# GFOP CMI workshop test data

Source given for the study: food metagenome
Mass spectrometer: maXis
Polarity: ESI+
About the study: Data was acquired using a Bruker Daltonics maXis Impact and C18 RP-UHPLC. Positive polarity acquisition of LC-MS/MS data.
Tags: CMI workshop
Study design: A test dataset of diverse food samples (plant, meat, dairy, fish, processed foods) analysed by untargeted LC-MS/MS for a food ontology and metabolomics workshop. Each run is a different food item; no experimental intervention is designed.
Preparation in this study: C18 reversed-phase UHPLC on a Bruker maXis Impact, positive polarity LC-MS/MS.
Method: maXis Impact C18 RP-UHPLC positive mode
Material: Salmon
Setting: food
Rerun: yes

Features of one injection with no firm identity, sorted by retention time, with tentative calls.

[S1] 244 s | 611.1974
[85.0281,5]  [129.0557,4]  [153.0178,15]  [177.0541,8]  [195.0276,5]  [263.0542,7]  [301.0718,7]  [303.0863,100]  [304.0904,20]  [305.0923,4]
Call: [M+H]+ of C28H34O15; a weak lead is Hesperidin, COc1ccc(C2CC(=O)c3c(O)cc(OC4OC(COC5OC(C)C(O)C(O)C5O)C(O)C(O)C4O)cc3O2)cc1O or something close to it. Likely class: Flavonoids.
Candidates for C28H34O15 [M+H]+, with the chance of each: Hesperidin, COc1ccc(C2CC(=O)c3c(O)cc(OC4OC(COC5OC(C)C(O)C(O)C5O)C(O)C(O)C4O)cc3O2)cc1O 52%; Neohesperidin, COc1ccc(C2CC(=O)c3c(O)cc(OC4OC(CO)C(O)C(O)C4OC4OC(C)C(O)C(O)C4O)cc3O2)cc1O 15%; something else 33%

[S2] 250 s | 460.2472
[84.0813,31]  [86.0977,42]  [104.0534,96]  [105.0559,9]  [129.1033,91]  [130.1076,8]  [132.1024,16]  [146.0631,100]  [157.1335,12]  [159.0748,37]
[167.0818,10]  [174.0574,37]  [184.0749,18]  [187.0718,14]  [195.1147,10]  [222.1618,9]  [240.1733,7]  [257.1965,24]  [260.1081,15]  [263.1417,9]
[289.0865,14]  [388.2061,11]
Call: Fragments with one fitting formula: 167.0818 C8H11N2O2+, 157.1335 C8H17N2O+, 132.1024 C6H14NO2+, 84.0813 C5H10N+. Commonly read as 84.0813 (lysine or pipecolate immonium), though other structures fit.

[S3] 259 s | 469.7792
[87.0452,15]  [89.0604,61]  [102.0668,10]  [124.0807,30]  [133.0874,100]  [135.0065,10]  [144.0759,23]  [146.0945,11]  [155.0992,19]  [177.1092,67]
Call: Fragments with one fitting formula: 102.0668 C3H8N3O+, 89.0604 C4H9O2+. Commonly read as 89.0604 (polyethylene glycol unit), though other structures fit.
